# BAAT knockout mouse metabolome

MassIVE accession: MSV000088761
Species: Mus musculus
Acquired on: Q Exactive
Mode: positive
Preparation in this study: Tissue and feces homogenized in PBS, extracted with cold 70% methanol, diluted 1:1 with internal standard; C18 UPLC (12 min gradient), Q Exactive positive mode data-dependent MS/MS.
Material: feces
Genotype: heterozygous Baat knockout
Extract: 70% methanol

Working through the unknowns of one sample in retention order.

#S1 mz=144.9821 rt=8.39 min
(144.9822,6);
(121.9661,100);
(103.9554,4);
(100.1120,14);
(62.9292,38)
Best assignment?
Likely inorganic or metal-containing ion. Confidence 0.80.

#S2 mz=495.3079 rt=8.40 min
(229.0470,19) "C6H14O7P+";
(173.0209,23) "C3H10O6P+";
(155.0103,88) "C3H8O5P+";
(109.1011,6) "C8H13+";
(98.9841,100) "H4O4P+";
(97.1011,5) "C7H13+";
(95.0855,11) "C7H11+";
(83.0854,4) "C6H11+";
(81.0698,12) "C6H9+";
(69.0698,6) "C5H9+";
(67.0543,9) "C5H7+";
(57.0337,9) "C3H5O+";
(55.0544,5) "C4H7+"
Which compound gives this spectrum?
Likely formula C24H47O8P ([M+H]+, ion C24H48O8P+). Class: Glycerophospholipids. Confidence 0.99.

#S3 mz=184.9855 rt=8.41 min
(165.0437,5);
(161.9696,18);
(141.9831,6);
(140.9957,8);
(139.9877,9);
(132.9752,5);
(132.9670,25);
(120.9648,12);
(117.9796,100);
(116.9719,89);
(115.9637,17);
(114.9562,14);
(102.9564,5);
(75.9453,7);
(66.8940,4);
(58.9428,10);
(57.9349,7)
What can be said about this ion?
Likely inorganic or metal-containing ion. Confidence 0.80.

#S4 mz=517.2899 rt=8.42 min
(517.2878,100) "C24H47NaO8P+ precursor";
(478.7833,4);
(427.1727,5);
(425.2455,10) "C23H38O5P+ loss of CH9NaO3";
(365.3100,4);
(363.2868,4) "C21H40NaO3+";
(251.0290,24) "C6H13NaO7P+";
(240.1267,4);
(231.2173,4);
(195.0029,11) "C3H9NaO6P+";
(176.9922,21) "C3H7NaO5P+";
(136.8249,3);
(131.9428,4);
(129.8472,4);
(109.1018,5) "C8H13+";
(81.0702,4) "C6H9+";
(68.9269,3);
(65.9380,3);
(63.0659,4)
Best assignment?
Tentatively the lipid LPG O-18:2 (C24H47O8P, [M+Na]+). Confidence 0.61.

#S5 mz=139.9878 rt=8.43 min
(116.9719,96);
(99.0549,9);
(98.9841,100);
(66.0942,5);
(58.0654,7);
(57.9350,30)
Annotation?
Likely inorganic or metal-containing ion. This scan alone may not settle the call. Confidence 0.78.

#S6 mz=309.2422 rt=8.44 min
(277.2159,100) "C18H29O2+ loss of CH4O";
(203.1275,11);
(179.1429,13) "C12H19O+";
(151.1118,26) "C10H15O+";
(133.1010,14) "C10H13+";
(125.0958,11) "C8H13O+";
(121.1011,12) "C9H13+";
(119.0855,10) "C9H11+";
(109.1012,14) "C8H13+";
(107.0855,21) "C8H11+";
(105.0697,15) "C8H9+";
(95.0854,22) "C7H11+";
(95.0491,26) "C6H7O+";
(93.0700,34) "C7H9+";
(83.0855,12) "C6H11+";
(83.0491,11) "C5H7O+";
(81.0698,44) "C6H9+";
(81.0334,44) "C5H5O+";
(79.0542,30) "C6H7+";
(69.0698,31) "C5H9+";
(67.0543,44) "C5H7+";
(55.0545,20) "C4H7+"
Which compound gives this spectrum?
Tentatively the lipid FA 18:3;O methyl ester (C19H32O3, [M+H]+). Confidence 0.63.

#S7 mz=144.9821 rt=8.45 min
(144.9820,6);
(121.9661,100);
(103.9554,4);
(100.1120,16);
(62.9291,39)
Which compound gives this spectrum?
Likely inorganic or metal-containing ion. Confidence 0.80.

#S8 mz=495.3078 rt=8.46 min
(247.0578,3);
(229.0469,19) "C6H14O7P+";
(173.0208,22) "C3H10O6P+";
(155.0103,87) "C3H8O5P+";
(109.1012,6) "C8H13+";
(98.9841,100) "H4O4P+";
(97.1012,5) "C7H13+";
(95.0853,12) "C7H11+";
(83.0855,6) "C6H11+";
(81.0698,11) "C6H9+";
(69.0699,5) "C5H9+";
(67.0542,9) "C5H7+";
(57.0336,9) "C3H5O+";
(55.0544,4) "C4H7+"
What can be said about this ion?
Likely formula C24H47O8P ([M+H]+, ion C24H48O8P+). Class: Glycerophospholipids. Confidence 0.99.

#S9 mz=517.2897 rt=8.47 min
(517.2888,100) "C24H47NaO8P+ precursor";
(506.2837,6);
(425.2410,13) "C21H39NaO5P+ loss of C3H8O3";
(369.2416,5);
(251.0287,15) "C6H13NaO7P+";
(176.9921,24) "C3H7NaO5P+";
(102.8766,5);
(76.8759,4)
Best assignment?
Tentatively the lipid LPG O-18:2 (C24H47O8P, [M+Na]+). Confidence 0.63.

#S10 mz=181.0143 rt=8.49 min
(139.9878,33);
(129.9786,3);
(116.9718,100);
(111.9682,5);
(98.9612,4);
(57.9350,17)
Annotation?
Likely inorganic or metal-containing ion. Confidence 0.80.

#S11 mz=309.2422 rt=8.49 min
(277.2161,100) "C18H29O2+ loss of CH4O";
(179.1427,11) "C12H19O+";
(151.1118,32) "C10H15O+";
(135.1168,12) "C10H15+";
(133.1010,13) "C10H13+";
(121.1011,11) "C9H13+";
(109.1010,14) "C8H13+";
(107.0855,16) "C8H11+";
(105.0695,13) "C8H9+";
(95.0856,27) "C7H11+";
(95.0491,24) "C6H7O+";
(93.0699,30) "C7H9+";
(83.0490,11) "C5H7O+";
(81.0698,31) "C6H9+";
(81.0334,41) "C5H5O+";
(79.0542,26) "C6H7+";
(71.0855,11) "C5H11+";
(69.0699,31) "C5H9+";
(67.0543,41) "C5H7+";
(59.0493,10) "C3H7O+";
(55.0545,18) "C4H7+";
(53.0388,10) "C4H5+"
Annotation?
Tentatively the lipid FA 18:3;O methyl ester (C19H32O3, [M+H]+). Confidence 0.63.

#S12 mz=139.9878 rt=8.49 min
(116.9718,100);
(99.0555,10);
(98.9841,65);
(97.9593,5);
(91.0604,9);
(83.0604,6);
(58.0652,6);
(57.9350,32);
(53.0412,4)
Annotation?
Likely inorganic or metal-containing ion. This scan alone may not settle the call. Confidence 0.78.

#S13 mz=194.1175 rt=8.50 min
(194.1175,100) "C11H16NO2+ precursor";
(149.0594,13) "C9H9O2+ loss of C2H7N";
(138.9272,3);
(135.0440,88) "C8H7O2+ loss of C3H9N";
(107.0489,14) "C7H7O+ loss of C4H9NO";
(91.0605,7);
(64.0313,3);
(58.0653,28) "C3H8N+";
(56.0494,3)
What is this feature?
Tentatively (4-carboxyphenyl)methyl-trimethylazanium, C[N+](C)(C)Cc1ccc(C(=O)O)cc1 (C11H16NO2, [M]+). Confidence 0.56.
Ranked candidates for C11H16NO2 [M]+: (4-carboxyphenyl)methyl-trimethylazanium, C[N+](C)(C)Cc1ccc(C(=O)O)cc1 0.56 | (3-carboxyphenyl)methyl-trimethylazanium, C[N+](C)(C)Cc1cccc(C(=O)O)c1 0.06 | none of these 0.38

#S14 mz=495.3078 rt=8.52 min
(229.0468,16) "C6H14O7P+";
(173.0209,16) "C3H10O6P+";
(155.0103,85) "C3H8O5P+";
(116.9949,3);
(109.1011,6) "C8H13+";
(98.9841,100) "H4O4P+";
(97.1012,4);
(95.0855,10) "C7H11+";
(83.0855,4) "C6H11+";
(81.0699,11) "C6H9+";
(69.0700,5) "C5H9+";
(67.0543,9) "C5H7+";
(57.0337,11) "C3H5O+";
(55.0545,4) "C4H7+"
Best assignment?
Likely formula C24H47O8P ([M+H]+, ion C24H48O8P+). Class: Glycerophospholipids. Confidence 0.99.

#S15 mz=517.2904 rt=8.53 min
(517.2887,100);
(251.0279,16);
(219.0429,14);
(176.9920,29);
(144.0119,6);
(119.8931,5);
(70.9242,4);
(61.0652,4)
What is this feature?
Tentative composition C24H47NaO8P+. This scan alone may not settle the call.

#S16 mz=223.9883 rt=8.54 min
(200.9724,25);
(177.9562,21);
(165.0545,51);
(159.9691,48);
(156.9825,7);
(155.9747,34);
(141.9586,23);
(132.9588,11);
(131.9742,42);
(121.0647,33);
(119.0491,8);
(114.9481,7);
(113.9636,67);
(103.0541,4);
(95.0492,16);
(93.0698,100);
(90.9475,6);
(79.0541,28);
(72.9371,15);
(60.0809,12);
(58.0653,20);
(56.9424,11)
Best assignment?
Likely inorganic or metal-containing ion. Confidence 0.80.

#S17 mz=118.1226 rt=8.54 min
(118.1226,100) "C6H16NO+ precursor";
(104.8866,1);
(100.1120,43) "C6H14N+ loss of H2O";
(95.0491,3);
(86.0963,1);
(74.0963,6) "C4H12N+ loss of C2H4O";
(72.0808,22) "C4H10N+ loss of C2H6O";
(59.0731,10);
(58.0653,11) "C3H8N+ loss of C3H8O";
(55.0545,1)
What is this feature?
Tentatively N,N-Diethylethanolamine, CCN(CC)CCO (C6H15NO, [M+H]+). Class: Organonitrogen compounds. Confidence 0.60.
Ranked candidates for C6H15NO [M+H]+: N,N-Diethylethanolamine, CCN(CC)CCO 0.60 | none of these 0.40

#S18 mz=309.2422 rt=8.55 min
(277.2160,100) "C18H29O2+ loss of CH4O";
(179.1430,30) "C12H19O+";
(151.1116,30) "C10H15O+";
(133.1009,16) "C10H13+";
(121.1011,16) "C9H13+";
(109.1012,16) "C8H13+";
(107.0854,22) "C8H11+";
(105.0698,18) "C8H9+";
(99.0804,16) "C6H11O+";
(95.0854,24) "C7H11+";
(95.0490,26) "C6H7O+";
(93.0698,46) "C7H9+";
(83.0854,13) "C6H11+";
(83.0490,15) "C5H7O+";
(81.0698,48) "C6H9+";
(81.0334,45) "C5H5O+";
(79.0541,35) "C6H7+";
(71.0855,20) "C5H11+";
(69.0699,38) "C5H9+";
(67.0542,39) "C5H7+";
(59.0493,13) "C3H7O+";
(55.0544,26) "C4H7+"
Best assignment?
Tentatively the lipid FA 18:3;O methyl ester (C19H32O3, [M+H]+). Confidence 0.63.

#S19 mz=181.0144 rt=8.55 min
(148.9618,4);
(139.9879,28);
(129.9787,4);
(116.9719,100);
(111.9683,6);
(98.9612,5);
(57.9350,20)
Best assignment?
Likely inorganic or metal-containing ion. Confidence 0.80.

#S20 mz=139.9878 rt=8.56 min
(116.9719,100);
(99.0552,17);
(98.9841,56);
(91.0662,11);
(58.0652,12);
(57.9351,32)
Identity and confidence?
Likely inorganic or metal-containing ion. This scan alone may not settle the call. Confidence 0.78.

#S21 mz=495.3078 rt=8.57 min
(247.0581,3);
(229.0470,15) "C6H14O7P+";
(173.0208,20) "C3H10O6P+";
(155.0103,81) "C3H8O5P+";
(116.9949,3);
(109.1012,6) "C8H13+";
(98.9841,100) "H4O4P+";
(97.1011,4);
(95.0854,12) "C7H11+";
(83.0855,6) "C6H11+";
(81.0698,11) "C6H9+";
(79.0542,3);
(69.0698,5) "C5H9+";
(67.0542,9) "C5H7+";
(57.0337,9) "C3H5O+";
(55.0545,5) "C4H7+"
What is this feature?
Likely formula C24H47O8P ([M+H]+, ion C24H48O8P+). Class: Glycerophospholipids. Confidence 0.99.

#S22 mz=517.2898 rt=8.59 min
(517.2888,100) "C24H47NaO8P+ precursor";
(425.2425,8) "C21H39NaO5P+ loss of C3H8O3";
(359.2883,5);
(287.2390,5);
(251.0289,13) "C6H13NaO7P+";
(207.7843,5);
(195.0028,11) "C3H9NaO6P+";
(189.8356,4);
(176.9920,25) "C3H7NaO5P+";
(98.9840,5);
(95.0854,5) "C7H11+"
Identity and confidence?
Tentatively the lipid LPG O-18:2 (C24H47O8P, [M+Na]+). Confidence 0.64.
